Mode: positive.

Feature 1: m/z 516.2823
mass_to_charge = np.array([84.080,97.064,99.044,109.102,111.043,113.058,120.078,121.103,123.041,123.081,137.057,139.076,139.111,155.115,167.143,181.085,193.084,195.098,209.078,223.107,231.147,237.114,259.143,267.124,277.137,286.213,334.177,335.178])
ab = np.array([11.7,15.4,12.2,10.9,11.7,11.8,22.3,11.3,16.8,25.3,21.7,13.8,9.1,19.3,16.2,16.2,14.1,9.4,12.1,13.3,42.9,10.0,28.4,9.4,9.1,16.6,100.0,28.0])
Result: By mass alone: 139.076 C8H11O2+, 84.080 C5H10N+. No formula scored well. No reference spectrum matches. tR 318 s.

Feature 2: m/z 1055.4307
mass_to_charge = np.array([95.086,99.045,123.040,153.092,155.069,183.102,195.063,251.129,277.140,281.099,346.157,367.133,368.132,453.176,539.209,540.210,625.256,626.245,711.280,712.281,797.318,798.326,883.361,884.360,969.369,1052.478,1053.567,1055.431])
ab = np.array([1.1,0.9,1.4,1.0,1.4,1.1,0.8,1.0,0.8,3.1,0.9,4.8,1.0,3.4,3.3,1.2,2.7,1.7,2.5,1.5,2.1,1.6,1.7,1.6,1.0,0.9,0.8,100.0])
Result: By mass alone: 99.045 C5H7O2+, 95.086 C7H11+. No formula scored well. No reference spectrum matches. tR 334 s.

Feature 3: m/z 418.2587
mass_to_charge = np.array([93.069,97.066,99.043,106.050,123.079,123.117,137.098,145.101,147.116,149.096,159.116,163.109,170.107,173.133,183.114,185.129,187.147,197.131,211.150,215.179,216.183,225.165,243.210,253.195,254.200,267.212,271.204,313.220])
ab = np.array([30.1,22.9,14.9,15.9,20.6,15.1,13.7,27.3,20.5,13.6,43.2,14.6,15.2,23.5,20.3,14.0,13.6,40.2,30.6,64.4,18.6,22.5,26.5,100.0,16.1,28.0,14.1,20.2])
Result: Ion C24H36NO5+, likely [M+H]+ of C24H35NO5; structure open. This ion alone may not settle the call. Confidence 0.70. tR 296 s.
Peak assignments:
93.069 = C7H9+
99.043 = C5H7O2+
106.050 = C3H8NO3+
123.117 = C9H15+
145.101 = C11H13+
147.116 = C11H15+
149.096 = C10H13O+
159.116 = C12H15+
173.133 = C13H17+
187.147 = C14H19+
197.131 = C15H17+
215.179 = C16H23+
243.210 = C18H27+ (loss of C6H9NO5)
253.195 = C19H25+ (loss of C5H11NO5)
271.204 = C19H27O+ (loss of C5H9NO4)

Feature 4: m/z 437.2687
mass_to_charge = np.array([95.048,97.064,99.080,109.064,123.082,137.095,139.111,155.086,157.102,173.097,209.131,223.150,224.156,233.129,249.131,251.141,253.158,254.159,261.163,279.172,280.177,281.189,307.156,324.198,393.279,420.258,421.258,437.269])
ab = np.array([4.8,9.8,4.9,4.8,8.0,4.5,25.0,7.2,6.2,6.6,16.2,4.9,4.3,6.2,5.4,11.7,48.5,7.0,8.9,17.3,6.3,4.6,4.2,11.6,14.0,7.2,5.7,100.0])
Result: Best ion formula, uncertain: C28H37O4+. Confidence 0.57. tR 306 s.
Peak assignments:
95.048 = C6H7O+
97.064 = C6H9O+
99.080 = C6H11O+
109.064 = C7H9O+
137.095 = C9H13O+
139.111 = C9H15O+
155.086 = C12H11+
209.131 = C16H17+
251.141 = C18H19O+ (loss of C10H18O3)
253.158 = C18H21O+ (loss of C10H16O3)
261.163 = C20H21+ (loss of C8H16O4)
279.172 = C20H23O+ (loss of C8H14O3)
281.189 = C20H25O+ (loss of C8H12O3)
393.279 = C27H37O2+ (loss of CO2)
437.269 = C28H37O4+ (precursor)

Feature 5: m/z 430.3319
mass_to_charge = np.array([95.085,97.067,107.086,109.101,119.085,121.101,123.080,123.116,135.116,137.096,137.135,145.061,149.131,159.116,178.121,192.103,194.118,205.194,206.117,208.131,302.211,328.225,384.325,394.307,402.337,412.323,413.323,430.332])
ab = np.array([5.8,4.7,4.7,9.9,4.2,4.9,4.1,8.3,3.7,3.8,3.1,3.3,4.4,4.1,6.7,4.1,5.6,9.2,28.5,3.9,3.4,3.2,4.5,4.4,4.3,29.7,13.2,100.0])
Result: Composition C27H44NO3+; not identified further. Confidence 0.98. tR 320 s.
Peak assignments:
95.085 = C7H11+
107.086 = C8H11+
109.101 = C8H13+
119.085 = C9H11+
121.101 = C9H13+
123.116 = C9H15+
135.116 = C10H15+
137.096 = C9H13O+
149.131 = C11H17+
159.116 = C12H15+
178.121 = C11H16NO+
192.103 = C11H14NO2+
194.118 = C11H16NO2+
205.194 = C15H25+
206.117 = C12H16NO2+
208.131 = C12H18NO2+
302.211 = C19H28NO2+ (loss of C8H16O)
328.225 = C21H30NO2+ (loss of C6H14O)
384.325 = C26H42NO+ (loss of CH2O2)
394.307 = C27H40NO+ (loss of 2 H2O)
402.337 = C26H44NO2+ (loss of CO)
430.332 = C27H44NO3+ (precursor)
Possible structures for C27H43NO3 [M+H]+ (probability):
CC(C)=CCCC(C)C1CCC2(C)CC3C4=C(CCC12)C(=O)N(CCO)C4CC3(C)O 0.08
CC(C)=CCCC(C)C1CCC2(C)CC3C4C(CCC12)C(=O)N1CCOC41CC3(C)O 0.06
CC(C)CCCC(C)C1CCC2C3C(O)C(=NO)C4=CC(=O)CCC4(C)C3CCC12C 0.04
none of these 0.82

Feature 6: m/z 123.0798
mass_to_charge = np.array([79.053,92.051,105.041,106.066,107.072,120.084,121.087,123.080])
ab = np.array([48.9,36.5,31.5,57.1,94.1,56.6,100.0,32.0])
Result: Best ion formula, uncertain: C8H11O+. This scan alone may not settle the call. tR 329 s.

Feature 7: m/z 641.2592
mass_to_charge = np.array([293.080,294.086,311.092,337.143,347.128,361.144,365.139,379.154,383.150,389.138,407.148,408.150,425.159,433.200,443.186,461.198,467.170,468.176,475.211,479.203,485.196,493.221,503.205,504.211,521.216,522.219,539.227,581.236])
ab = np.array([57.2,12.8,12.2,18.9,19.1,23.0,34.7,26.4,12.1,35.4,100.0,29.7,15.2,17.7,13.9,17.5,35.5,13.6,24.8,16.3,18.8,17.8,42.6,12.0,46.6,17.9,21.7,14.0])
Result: Ion C34H41O12+, likely [M+H]+ of C34H40O12; structure open. Confidence 0.90. tR 347 s.
Peak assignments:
293.080 = C18H13O4+
311.092 = C18H15O5+
337.143 = C21H21O4+
347.128 = C22H19O4+
361.144 = C23H21O4+
365.139 = C22H21O5+
379.154 = C23H23O5+
389.138 = C24H21O5+
407.148 = C24H23O6+
425.159 = C24H25O7+
433.200 = C27H29O5+
443.186 = C28H27O5+ (loss of C6H14O7)
461.198 = C21H33O11+ (loss of C13H8O)
467.170 = C26H27O8+ (loss of C8H14O4)
479.203 = C28H31O7+ (loss of C6H10O5)
485.196 = C23H33O11+ (loss of C11H8O)
493.221 = C29H33O7+ (loss of C5H8O5)
503.205 = C30H31O7+ (loss of C4H10O5)
521.216 = C30H33O8+ (loss of C4H8O4)
539.227 = C30H35O9+ (loss of C4H6O3)
581.236 = C32H37O10+ (loss of C2H4O2)
Possible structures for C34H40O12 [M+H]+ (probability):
Cochliodone J, CC(=O)OC1(C)C(=O)C2=C(CC3(CCCC(C)O3)OC2)C(=C2C(=O)C(C)(OC(C)=O)C(=O)C3=C2CC2(CCCC(C)O2)OC3)C1=O 0.35
CC(=O)OC1(C)C(=O)C2=COC(CCCC(C)O)=CC2=C(C2=C3CC4(CCCC(C)O4)OC=C3C(O)C(C)(OC(C)=O)C2=O)C1=O (in silico) 0.03
none of these 0.62

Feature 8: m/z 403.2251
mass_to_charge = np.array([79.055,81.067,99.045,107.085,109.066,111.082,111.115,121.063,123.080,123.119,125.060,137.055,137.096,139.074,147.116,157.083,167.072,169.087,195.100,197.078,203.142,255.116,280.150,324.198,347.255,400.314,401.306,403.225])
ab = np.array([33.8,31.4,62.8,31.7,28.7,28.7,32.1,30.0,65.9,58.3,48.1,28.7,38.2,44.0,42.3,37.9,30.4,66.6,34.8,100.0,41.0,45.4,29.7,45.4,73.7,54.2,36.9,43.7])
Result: By mass alone: 137.096 C9H13O+, 125.060 C7H9O2+, 111.115 C8H15+, 107.085 C8H11+, 99.045 C5H7O2+, 79.055 C6H7+. No formula scored well. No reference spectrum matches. tR 329 s.

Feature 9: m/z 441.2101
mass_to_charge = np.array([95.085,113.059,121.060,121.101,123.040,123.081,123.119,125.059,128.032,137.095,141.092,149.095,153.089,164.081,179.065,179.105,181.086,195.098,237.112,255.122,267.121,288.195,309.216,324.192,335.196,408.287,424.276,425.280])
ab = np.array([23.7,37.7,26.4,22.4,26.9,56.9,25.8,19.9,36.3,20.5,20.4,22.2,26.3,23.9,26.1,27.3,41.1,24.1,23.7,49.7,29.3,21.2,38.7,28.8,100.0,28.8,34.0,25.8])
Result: By mass alone: 141.092 C8H13O2+, 121.101 C9H13+, 95.085 C7H11+. No formula scored well. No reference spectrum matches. tR 295 s.

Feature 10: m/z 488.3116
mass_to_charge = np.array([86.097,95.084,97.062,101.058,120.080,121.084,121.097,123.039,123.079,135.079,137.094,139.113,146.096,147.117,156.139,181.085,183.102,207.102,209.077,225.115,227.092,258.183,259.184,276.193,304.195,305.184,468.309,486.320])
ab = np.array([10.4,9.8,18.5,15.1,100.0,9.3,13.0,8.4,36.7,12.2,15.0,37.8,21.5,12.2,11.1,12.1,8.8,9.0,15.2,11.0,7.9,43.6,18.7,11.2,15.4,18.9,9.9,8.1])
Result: Tentatively Beauverolide I, CCCCC(C)C1CC(=O)NC(Cc2ccccc2)C(=O)NC(C)C(=O)NC(CC(C)C)C(=O)O1 or a related isomer (C27H41N3O5, [M+H]+). Confidence 0.58. tR 293 s.
Peak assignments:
86.097 = C5H12N+
95.084 = C7H11+
101.058 = C5H9O2+
120.080 = C8H10N+
121.097 = C4H13N2O2+
135.079 = C9H11O+
146.096 = C10H12N+
147.117 = C11H15+
156.139 = C9H18NO+
181.085 = C10H13O3+
183.102 = C10H15O3+
207.102 = C12H15O3+
227.092 = C11H15O5+
258.183 = C17H24NO+
305.184 = C17H25N2O3+ (loss of C10H17NO2)
Possible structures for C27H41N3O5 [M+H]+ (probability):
Beauverolide I, CCCCC(C)C1CC(=O)NC(Cc2ccccc2)C(=O)NC(C)C(=O)NC(CC(C)C)C(=O)O1 0.43
none of these 0.57

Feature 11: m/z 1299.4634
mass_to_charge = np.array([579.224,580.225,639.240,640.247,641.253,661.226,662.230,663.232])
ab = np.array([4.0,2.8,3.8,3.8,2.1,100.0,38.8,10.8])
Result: Composition C68H76NaO24+; not identified further. This ion alone may not settle the call. Much of the strong signal is not assigned to this ion. tR 299 s.

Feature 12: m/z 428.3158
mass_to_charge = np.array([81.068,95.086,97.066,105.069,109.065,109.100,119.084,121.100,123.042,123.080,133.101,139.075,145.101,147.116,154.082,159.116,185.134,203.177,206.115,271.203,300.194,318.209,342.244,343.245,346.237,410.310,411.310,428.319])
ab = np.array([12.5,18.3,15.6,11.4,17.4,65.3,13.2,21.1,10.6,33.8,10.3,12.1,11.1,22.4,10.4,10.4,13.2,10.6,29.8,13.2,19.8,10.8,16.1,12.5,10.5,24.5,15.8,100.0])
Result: Ranked ion formulas (unconfirmed): C27H42NO3+ (81% of fragment height). If right, neutral C27H41NO3, [M+H]+. Under C27H42NO3+: main product ions: 346.237 C21H32NO3+, 342.244 C22H32NO2+, 300.194 C19H26NO2+, 271.203 C19H27O+, 206.115 C12H16NO2+, 159.116 C12H15+, 147.116 C11H15+, 145.101 C11H13+, 139.075 C8H11O2+, 133.101 C10H13+, 121.100 C9H13+, 119.084 C9H11+, 109.100 C8H13+, 109.065 C7H9O+, 105.069 C8H9+, 95.086 C7H11+, 81.068 C6H9+. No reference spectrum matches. tR 307 s.

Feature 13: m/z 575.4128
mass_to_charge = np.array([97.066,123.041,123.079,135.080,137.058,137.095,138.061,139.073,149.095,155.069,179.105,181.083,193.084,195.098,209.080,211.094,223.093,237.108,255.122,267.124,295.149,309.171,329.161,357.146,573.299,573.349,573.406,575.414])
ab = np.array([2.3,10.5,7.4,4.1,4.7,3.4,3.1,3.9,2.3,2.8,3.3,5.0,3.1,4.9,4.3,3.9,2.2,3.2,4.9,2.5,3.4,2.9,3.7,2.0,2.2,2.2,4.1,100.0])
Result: By mass alone: 97.066 C6H9O+. No formula scored well. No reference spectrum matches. tR 346 s.

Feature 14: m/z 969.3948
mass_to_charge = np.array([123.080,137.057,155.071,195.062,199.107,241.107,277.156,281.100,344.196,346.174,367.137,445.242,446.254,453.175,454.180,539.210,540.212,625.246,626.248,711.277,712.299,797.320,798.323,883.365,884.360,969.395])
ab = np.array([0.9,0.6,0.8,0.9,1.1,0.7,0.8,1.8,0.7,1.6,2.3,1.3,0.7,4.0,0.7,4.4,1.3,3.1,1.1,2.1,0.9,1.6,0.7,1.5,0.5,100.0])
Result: Ion C44H66NaO22+, likely [M+Na]+ of C44H66O22; structure open. Confidence 0.80. tR 326 s.
Peak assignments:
155.071 = C8H11O3+
195.062 = C8H12NaO4+
199.107 = C12H16NaO+
241.107 = C12H17O5+
969.395 = C44H66NaO22+ (precursor)
Possible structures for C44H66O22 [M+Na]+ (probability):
CC1CC(=O)OC(C)CC(=O)OC(C)CC(=O)OC(C)CC(=O)OC(C)CC(=O)OC(C)CC(=O)OC(C)CC(=O)OC(C)CC(=O)OC(C)CC(=O)OC(C)CC(=O)OC(C)CC(=O)O1 (in silico) 0.18
none of these 0.82

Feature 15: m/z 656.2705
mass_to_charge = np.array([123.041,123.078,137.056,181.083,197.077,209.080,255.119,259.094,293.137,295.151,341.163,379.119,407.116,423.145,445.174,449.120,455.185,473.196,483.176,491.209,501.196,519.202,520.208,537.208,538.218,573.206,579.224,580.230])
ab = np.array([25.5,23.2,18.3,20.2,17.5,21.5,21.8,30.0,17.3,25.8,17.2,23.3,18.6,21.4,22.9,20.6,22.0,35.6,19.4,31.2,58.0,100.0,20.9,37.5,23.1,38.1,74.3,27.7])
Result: Best ion formula, uncertain: C34H42NO12+. This ion alone may not settle the call. Confidence 0.89. tR 304 s.
Peak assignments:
209.080 = C11H13O4+
259.094 = C15H15O4+
293.137 = C16H21O5+
295.151 = C16H23O5+
407.116 = C16H23O12+
445.174 = C31H25O3+
449.120 = C25H21O8+
491.209 = C22H35O12+ (loss of C12H7N)
501.196 = C23H33O12+ (loss of C11H9N)
519.202 = C30H31O8+ (loss of C4H11NO4)
520.208 = C33H30NO5+ (loss of CH12O7)
537.208 = C30H33O9+ (loss of C4H9NO3)
573.206 = C33H33O9+ (loss of CH9NO3)
579.224 = C32H35O10+ (loss of C2H7NO2)

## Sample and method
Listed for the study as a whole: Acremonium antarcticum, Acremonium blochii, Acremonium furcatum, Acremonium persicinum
Mass spectrometer: impact HD
Preparation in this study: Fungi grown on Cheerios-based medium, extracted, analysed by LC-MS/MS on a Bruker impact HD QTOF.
Method: LC-MS/MS, Bruker impact HD
Medium: Cheerios-based medium
Data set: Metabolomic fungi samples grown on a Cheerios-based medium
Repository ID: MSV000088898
